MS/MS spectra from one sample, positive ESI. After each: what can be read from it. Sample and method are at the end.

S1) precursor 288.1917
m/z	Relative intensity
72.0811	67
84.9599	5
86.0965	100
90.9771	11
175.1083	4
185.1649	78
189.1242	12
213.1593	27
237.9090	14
[M+H]+ of C13H25N3O4; a weak lead is Ile-Val-Gly, CCC(C)C(N)C(=O)NC(C(=O)NCC(=O)O)C(C)C or something close to it. RT 0.6 min.
Possible structures for C13H25N3O4 [M+H]+ (probability): Ile-Val-Gly, CCC(C)C(N)C(=O)NC(C(=O)NCC(=O)O)C(C)C: 0.43 | Val-Ile-Gly, CCC(C)C(NC(=O)C(N)C(C)C)C(=O)NCC(=O)O: 0.04 | not listed: 0.53
Annotated peaks: 72.0811: C4H10N+ | 86.0965: C5H12N+ | 175.1083: C7H15N2O3+ (loss of C6H11NO) | 185.1649: C10H21N2O+ (loss of C3H5NO3) | 189.1242: C8H17N2O3+ (loss of C5H9NO) | 213.1593: C11H21N2O2+ (loss of C2H5NO2)

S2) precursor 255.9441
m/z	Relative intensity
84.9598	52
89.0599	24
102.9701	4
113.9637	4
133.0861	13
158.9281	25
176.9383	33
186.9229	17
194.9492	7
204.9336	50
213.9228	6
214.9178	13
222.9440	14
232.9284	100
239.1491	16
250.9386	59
Reads as inorganic or metal-containing ion. RT 0.6 min.

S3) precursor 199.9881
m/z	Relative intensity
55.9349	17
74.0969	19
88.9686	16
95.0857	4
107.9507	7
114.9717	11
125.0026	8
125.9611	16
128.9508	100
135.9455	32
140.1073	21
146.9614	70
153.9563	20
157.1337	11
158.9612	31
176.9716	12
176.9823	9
Reads as inorganic or metal-containing ion. RT 0.6 min.

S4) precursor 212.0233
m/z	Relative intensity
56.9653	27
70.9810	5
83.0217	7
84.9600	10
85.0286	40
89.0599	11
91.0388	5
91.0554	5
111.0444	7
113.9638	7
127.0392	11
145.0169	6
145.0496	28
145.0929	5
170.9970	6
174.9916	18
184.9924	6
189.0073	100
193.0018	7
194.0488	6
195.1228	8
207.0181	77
Reads as metal adduct ion. RT 0.6 min.

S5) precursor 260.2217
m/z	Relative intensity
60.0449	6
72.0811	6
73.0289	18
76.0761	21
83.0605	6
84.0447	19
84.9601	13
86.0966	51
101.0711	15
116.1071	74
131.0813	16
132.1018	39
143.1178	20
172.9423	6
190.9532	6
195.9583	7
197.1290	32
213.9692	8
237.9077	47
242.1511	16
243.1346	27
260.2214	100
Best ion formula, uncertain: C14H30NO3+. RT 0.6 min.
Annotated peaks: 60.0449: C2H6NO+ | 72.0811: C4H10N+ (loss of C10H20O3) | 73.0289: C3H5O2+ (loss of C11H25NO) | 76.0761: C3H10NO+ (loss of C11H20O2) | 84.0447: C4H6NO+ (loss of C10H24O2) | 86.0966: C5H12N+ (loss of C9H18O3) | 116.1071: C6H14NO+ (loss of C8H16O2) | 132.1018: C6H14NO2+ (loss of C8H16O) | 260.2214: C14H30NO3+ (precursor)

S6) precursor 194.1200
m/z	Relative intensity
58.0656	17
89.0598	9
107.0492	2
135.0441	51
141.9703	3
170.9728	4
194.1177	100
C11H16NO2+; most likely C11H15NO2 as [M+H]+. No structure assigned. RT 0.6 min.
Possible structures for C11H15NO2 [M+H]+ (probability): Butyl 4-aminobenzoate, CCCCOC(=O)c1ccc(N)cc1: 0.20 | pentyl pyridine-4-carboxylate, CCCCCOC(=O)c1ccncc1: 0.04 | not listed: 0.76
Annotated peaks: 58.0656: C3H8N+ (loss of C8H8O2) | 107.0492: C7H7O+ (loss of C4H9NO) | 135.0441: C8H7O2+ (loss of C3H9N) | 194.1177: C11H16NO2+ (precursor)

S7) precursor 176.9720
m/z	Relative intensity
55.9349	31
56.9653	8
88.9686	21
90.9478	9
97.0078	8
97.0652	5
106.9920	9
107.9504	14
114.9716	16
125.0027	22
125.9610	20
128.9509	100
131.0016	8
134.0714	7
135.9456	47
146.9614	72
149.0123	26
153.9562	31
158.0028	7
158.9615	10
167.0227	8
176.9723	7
Reads as inorganic or metal-containing ion. RT 0.7 min.

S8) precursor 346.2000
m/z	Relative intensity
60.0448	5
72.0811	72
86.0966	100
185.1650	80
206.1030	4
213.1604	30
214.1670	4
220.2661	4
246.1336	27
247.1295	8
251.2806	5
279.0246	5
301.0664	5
[M+H]+ of C15H27N3O6; a weak lead is Leu-Asp-Val, CC(C)CC(N)C(=O)NC(CC(=O)O)C(=O)NC(C(=O)O)C(C)C or something close to it. RT 0.7 min.
Annotated peaks: 60.0448: C2H6NO+ | 72.0811: C4H10N+ | 86.0966: C5H12N+ | 185.1650: C10H21N2O+ (loss of C5H7NO5) | 206.1030: C8H16NO5+ (loss of C7H12N2O) | 213.1604: C11H21N2O2+ (loss of C4H7NO4) | 246.1336: C11H20NO5+ (loss of C4H8N2O) | 247.1295: C10H19N2O5+ (loss of C5H9NO)

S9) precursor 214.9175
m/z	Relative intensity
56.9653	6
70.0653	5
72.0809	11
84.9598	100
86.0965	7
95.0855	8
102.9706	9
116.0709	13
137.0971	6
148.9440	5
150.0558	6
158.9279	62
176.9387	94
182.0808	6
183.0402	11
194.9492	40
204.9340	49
Reads as inorganic or metal-containing ion. RT 0.7 min.

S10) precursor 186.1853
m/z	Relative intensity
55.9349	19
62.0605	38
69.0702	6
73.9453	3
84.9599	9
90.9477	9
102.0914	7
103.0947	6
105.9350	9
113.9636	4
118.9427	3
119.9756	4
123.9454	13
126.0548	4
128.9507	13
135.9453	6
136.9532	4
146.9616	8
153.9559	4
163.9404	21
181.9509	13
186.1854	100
Composition C11H24NO+; not identified further. This scan alone may not settle the call. RT 0.7 min.

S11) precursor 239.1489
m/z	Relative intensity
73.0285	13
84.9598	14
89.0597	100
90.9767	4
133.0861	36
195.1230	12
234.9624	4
[M+H]+ of C10H22O6, probably pentaethylene glycol, OCCOCCOCCOCCOCCO. Class: Organooxygen compounds. RT 0.7 min.
Possible structures for C10H22O6 [M+H]+ (probability): pentaethylene glycol, OCCOCCOCCOCCOCCO: 0.85 | not listed: 0.15
Annotated peaks: 73.0285: C3H5O2+ (loss of C7H18O4) | 89.0597: C4H9O2+ (piece *CCOCCO) | 133.0861: C6H13O3+ (piece *CCOCCOCCO) | 195.1230: C8H19O5+ (loss of C2H4O)

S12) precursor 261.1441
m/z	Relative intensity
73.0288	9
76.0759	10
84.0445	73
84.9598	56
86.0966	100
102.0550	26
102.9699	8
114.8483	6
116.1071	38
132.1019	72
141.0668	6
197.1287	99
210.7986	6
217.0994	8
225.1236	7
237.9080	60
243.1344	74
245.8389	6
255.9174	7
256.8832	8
[M+H]+ of C11H20N2O5; a weak lead is Glu-Leu, CC(C)CC(NC(=O)C(N)CCC(=O)O)C(=O)O or something close to it. RT 0.7 min.
Possible structures for C11H20N2O5 [M+H]+ (probability): Glu-Leu, CC(C)CC(NC(=O)C(N)CCC(=O)O)C(=O)O: 0.52 | glutamylisoleucine, CCC(C)C(NC(=O)C(N)CCC(=O)O)C(=O)O: 0.06 | not listed: 0.42
Annotated peaks: 73.0288: C3H5O2+ (loss of C8H16N2O3) | 76.0759: C3H10NO+ (loss of C8H11NO4) | 84.0445: C4H6NO+ (loss of C7H15NO4) | 86.0966: C5H12N+ (loss of C6H9NO5) | 102.0550: C4H8NO2+ (loss of C7H13NO3) | 116.1071: C6H14NO+ (loss of C5H7NO4) | 132.1019: C6H14NO2+ (loss of C5H7NO3) | 141.0668: C6H9N2O2+ (loss of C5H12O3) | 197.1287: C10H17N2O2+ (loss of CH2O2 + H2O) | 225.1236: C11H17N2O3+ (loss of 2 H2O) | 243.1344: C11H19N2O4+ (loss of H2O)

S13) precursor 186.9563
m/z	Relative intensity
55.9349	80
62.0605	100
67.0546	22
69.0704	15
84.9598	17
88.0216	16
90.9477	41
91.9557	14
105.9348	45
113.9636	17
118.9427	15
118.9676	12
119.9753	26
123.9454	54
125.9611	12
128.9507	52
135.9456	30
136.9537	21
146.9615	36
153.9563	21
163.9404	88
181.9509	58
Reads as inorganic or metal-containing ion. RT 0.7 min.

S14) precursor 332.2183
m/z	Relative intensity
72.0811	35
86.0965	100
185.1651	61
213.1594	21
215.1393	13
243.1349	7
[M+H]+ of C15H29N3O5; a weak lead is Leu-Val-Thr, CC(C)CC(N)C(=O)NC(C(=O)NC(C(=O)O)C(C)O)C(C)C or something close to it. Class: Polypeptides. RT 0.7 min.
Possible structures for C15H29N3O5 [M+H]+ (probability): Leu-Val-Thr, CC(C)CC(N)C(=O)NC(C(=O)NC(C(=O)O)C(C)O)C(C)C: 0.09 | Val-Leu-Thr, CC(C)CC(NC(=O)C(N)C(C)C)C(=O)NC(C(=O)O)C(C)O: 0.05 | Ile-Val-Thr, CCC(C)C(N)C(=O)NC(C(=O)NC(C(=O)O)C(C)O)C(C)C: 0.04 | not listed: 0.82
Annotated peaks: 72.0811: C4H10N+ | 86.0965: C5H12N+ | 185.1651: C10H21N2O+ (loss of C5H9NO4) | 213.1594: C11H21N2O2+ (loss of C4H9NO3) | 215.1393: C10H19N2O3+ (loss of C5H11NO2) | 243.1349: C11H19N2O4+ (loss of C4H11NO)

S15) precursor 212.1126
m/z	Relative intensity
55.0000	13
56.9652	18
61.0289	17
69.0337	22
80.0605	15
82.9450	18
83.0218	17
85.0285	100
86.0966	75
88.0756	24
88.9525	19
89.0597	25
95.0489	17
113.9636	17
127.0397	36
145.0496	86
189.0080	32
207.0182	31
Best ion formula, uncertain: C7H18NO6+. RT 0.7 min.
Possible structures for C7H14O6 [M+NH4]+ (probability): Methyl beta-galactoside, COC1OC(CO)C(O)C(O)C1O: 0.30 | methyl alpha-fructofuranoside, COC1(CO)OC(CO)C(O)C1O: 0.06 | not listed: 0.64
Annotated peaks: 61.0289: C2H5O2+ (loss of C5H13NO4) | 69.0337: C4H5O+ (loss of C3H13NO5) | 85.0285: C4H5O2+ (loss of C3H13NO4) | 86.0966: C5H12N+ (loss of C2H6O6) | 88.0756: C4H10NO+ (loss of C3H8O5) | 89.0597: C4H9O2+ (loss of C3H9NO4) | 95.0489: C6H7O+ (loss of CH11NO5) | 127.0397: C6H7O3+ (loss of CH11NO3) | 145.0496: C6H9O4+ (loss of CH9NO2)

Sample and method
Source given for the study: environmental samples
Mass spectrometer: Q Exactive
Preparation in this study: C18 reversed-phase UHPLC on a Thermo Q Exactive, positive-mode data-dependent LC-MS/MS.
Study design: Untargeted LC-MS/MS metabolomics of environmental samples from the Earth Microbiome Project 500 (EMP500) sample set. The runs are samples spread over plates, plus blanks, washes and standard mixes.
Method: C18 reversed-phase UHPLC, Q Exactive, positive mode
Data set: EMP 500 Metabolomics
Repository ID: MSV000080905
